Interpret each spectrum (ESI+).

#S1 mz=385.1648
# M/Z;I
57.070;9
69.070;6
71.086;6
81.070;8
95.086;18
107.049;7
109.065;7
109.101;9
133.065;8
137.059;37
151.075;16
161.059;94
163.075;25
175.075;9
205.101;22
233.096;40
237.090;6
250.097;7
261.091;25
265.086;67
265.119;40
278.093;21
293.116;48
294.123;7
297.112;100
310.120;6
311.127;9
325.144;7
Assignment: Small ions: 109.101 C8H13+, 109.065 C7H9O+, 107.049 C7H7O+, 95.086 C7H11+, 81.070 C6H9+, 71.086 C5H11+, 69.070 C5H9+, 57.070 C4H9+. No formula scored well. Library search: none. Elutes at 6.4 min.

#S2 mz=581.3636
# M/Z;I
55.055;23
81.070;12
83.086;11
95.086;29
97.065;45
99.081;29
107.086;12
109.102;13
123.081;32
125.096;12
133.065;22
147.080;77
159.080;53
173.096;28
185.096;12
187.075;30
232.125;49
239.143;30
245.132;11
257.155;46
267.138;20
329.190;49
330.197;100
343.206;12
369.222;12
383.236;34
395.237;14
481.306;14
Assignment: Small ions: 125.096 C8H13O+, 123.081 C8H11O+, 109.102 C8H13+, 107.086 C8H11+, 99.081 C6H11O+, 97.065 C6H9O+, 95.086 C7H11+, 83.086 C6H11+, 81.070 C6H9+, 55.055 C4H7+. No formula scored well. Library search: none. Elutes at 6.4 min.

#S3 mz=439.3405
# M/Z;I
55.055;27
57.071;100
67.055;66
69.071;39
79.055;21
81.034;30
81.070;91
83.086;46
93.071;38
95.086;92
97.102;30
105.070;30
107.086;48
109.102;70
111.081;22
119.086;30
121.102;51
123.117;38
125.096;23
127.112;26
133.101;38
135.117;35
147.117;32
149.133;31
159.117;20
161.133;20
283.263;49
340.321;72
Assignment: Small ions: 161.133 C12H17+, 159.117 C12H15+, 149.133 C11H17+, 147.117 C11H15+, 135.117 C10H15+, 133.101 C10H13+, 127.112 C8H15O+, 125.096 C8H13O+, 123.117 C9H15+, 119.086 C9H11+, 111.081 C7H11O+, 109.102 C8H13+, 107.086 C8H11+, 105.070 C8H9+, 97.102 C7H13+, 95.086 C7H11+, 93.071 C7H9+, 83.086 C6H11+, 81.070 C6H9+, 81.034 C5H5O+, 79.055 C6H7+, 69.071 C5H9+, 67.055 C5H7+, 57.071 C4H9+, 55.055 C4H7+. No formula scored well. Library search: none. Elutes at 6.2 min.

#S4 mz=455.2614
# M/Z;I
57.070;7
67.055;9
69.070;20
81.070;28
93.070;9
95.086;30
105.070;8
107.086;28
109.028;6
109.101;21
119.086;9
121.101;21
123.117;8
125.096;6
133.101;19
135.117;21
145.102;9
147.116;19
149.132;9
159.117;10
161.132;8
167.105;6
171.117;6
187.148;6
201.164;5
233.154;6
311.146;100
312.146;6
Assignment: Small ions: 171.117 C13H15+, 161.132 C12H17+, 159.117 C12H15+, 149.132 C11H17+, 145.102 C11H13+, 135.117 C10H15+, 133.101 C10H13+, 125.096 C8H13O+, 123.117 C9H15+, 119.086 C9H11+, 109.101 C8H13+, 107.086 C8H11+, 105.070 C8H9+, 95.086 C7H11+, 93.070 C7H9+, 81.070 C6H9+, 69.070 C5H9+, 67.055 C5H7+, 57.070 C4H9+. No formula scored well. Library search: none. Elutes at 6.1 min.

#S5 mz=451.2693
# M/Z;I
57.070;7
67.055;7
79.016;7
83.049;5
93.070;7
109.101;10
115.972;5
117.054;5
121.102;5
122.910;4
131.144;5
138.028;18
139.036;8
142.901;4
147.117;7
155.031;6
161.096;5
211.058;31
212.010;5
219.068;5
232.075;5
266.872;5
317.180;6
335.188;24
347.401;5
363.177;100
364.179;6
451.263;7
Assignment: Small ions: 147.117 C11H15+, 117.054 C5H9O3+, 109.101 C8H13+, 93.070 C7H9+, 67.055 C5H7+, 57.070 C4H9+. No formula scored well. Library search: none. Elutes at 6.0 min.

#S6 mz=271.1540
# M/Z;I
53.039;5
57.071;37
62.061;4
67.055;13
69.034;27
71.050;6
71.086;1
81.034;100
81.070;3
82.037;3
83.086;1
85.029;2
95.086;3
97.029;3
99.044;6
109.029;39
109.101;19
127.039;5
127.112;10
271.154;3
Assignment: Small ions: 127.112 C8H15O+, 127.039 C6H7O3+, 109.101 C8H13+, 109.029 C6H5O2+, 99.044 C5H7O2+, 81.034 C5H5O+, 71.050 C4H7O+, 69.034 C4H5O+, 67.055 C5H7+, 57.071 C4H9+. No formula scored well. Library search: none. Elutes at 6.1 min.

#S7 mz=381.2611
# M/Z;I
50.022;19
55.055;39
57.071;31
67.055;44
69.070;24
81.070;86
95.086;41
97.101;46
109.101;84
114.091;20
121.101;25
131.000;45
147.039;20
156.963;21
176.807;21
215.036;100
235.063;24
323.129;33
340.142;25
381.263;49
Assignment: Small ions: 114.091 C6H12NO+, 109.101 C8H13+, 97.101 C7H13+, 95.086 C7H11+, 81.070 C6H9+, 69.070 C5H9+, 67.055 C5H7+, 57.071 C4H9+, 55.055 C4H7+. No formula scored well. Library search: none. Elutes at 6.0 min.

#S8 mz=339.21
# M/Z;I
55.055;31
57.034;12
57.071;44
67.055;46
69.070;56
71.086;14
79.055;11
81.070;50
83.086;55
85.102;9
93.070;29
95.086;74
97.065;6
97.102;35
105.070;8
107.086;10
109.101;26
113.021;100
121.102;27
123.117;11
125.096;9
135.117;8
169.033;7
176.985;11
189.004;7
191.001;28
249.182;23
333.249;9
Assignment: Small ions: 135.117 C10H15+, 125.096 C8H13O+, 123.117 C9H15+, 109.101 C8H13+, 107.086 C8H11+, 105.070 C8H9+, 97.102 C7H13+, 97.065 C6H9O+, 95.086 C7H11+, 93.070 C7H9+, 85.102 C6H13+, 83.086 C6H11+, 81.070 C6H9+, 79.055 C6H7+, 71.086 C5H11+, 69.070 C5H9+, 67.055 C5H7+, 57.071 C4H9+, 57.034 C3H5O+, 55.055 C4H7+. No formula scored well. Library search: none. Elutes at 6.0 min.

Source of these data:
Species: Euphorbiaceae
MS platform: Q-Exactive Plus
Preparation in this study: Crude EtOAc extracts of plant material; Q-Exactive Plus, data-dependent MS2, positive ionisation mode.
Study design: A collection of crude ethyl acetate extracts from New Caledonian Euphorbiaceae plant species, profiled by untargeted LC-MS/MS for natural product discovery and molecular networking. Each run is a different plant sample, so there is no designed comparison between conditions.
Sample: extract: ethyl acetate; method: Q-Exactive Plus, ddMS2, positive mode; setting: New Caledonia; material: plant crude extract
Title: New Caledonian Euphorbiaceae part1
Repository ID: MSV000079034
